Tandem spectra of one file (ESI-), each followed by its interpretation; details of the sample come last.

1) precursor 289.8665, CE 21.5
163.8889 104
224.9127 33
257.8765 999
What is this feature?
Reads as inorganic or metal-containing ion. (p = 0.65). Retention 2007 s.

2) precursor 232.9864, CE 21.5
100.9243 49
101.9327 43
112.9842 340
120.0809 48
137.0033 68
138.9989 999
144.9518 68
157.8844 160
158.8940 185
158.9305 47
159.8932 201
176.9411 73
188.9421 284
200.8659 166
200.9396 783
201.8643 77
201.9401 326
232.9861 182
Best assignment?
Reads as inorganic or metal-containing ion. (p = 0.80) The spectrum may be mixed. Retention 2009 s.

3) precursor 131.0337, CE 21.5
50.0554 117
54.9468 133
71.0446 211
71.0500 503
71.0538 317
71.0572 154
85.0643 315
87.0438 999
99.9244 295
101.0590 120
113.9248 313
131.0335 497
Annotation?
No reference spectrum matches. Formula: undetermined. Losses from the precursor: CO2 to 87.0438. The spectrum may be mixed. Retention 2007 s.

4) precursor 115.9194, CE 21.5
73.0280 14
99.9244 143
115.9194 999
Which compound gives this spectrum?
Reads as inorganic or metal-containing ion. This scan alone may not settle the call. (p = 0.78). Retention 2008 s.

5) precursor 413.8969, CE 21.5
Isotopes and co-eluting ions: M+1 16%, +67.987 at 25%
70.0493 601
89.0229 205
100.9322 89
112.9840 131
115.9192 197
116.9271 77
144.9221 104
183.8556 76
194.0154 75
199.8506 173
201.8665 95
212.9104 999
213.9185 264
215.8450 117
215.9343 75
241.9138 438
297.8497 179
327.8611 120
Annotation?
Reads as inorganic or metal-containing ion. (p = 0.80). Retention 2009 s.

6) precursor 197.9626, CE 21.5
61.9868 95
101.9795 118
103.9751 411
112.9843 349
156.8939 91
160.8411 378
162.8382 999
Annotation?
Reads as inorganic or metal-containing ion. (p = 0.80) The spectrum may be mixed. Retention 2008 s.

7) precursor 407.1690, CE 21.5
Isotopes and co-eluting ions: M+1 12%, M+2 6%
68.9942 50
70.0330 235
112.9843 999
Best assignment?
Composition C19H26F3O6-; not identified further. This ion alone may not settle the call. Retention 2008 s.

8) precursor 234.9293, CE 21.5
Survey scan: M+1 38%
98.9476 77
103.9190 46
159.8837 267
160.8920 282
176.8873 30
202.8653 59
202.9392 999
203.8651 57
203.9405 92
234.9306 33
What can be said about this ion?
Reads as inorganic or metal-containing ion. (p = 0.80). Retention 2008 s.

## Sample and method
Source: Solanum lycopersicum
Acquired on: Thermo Q Exactive Plus Orbitrap
Material: roots
Extract: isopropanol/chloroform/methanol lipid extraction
Method: C30 reversed phase, negative mode
Treatment: control (no waterlogging)
Strain: Moneymaker
Sample: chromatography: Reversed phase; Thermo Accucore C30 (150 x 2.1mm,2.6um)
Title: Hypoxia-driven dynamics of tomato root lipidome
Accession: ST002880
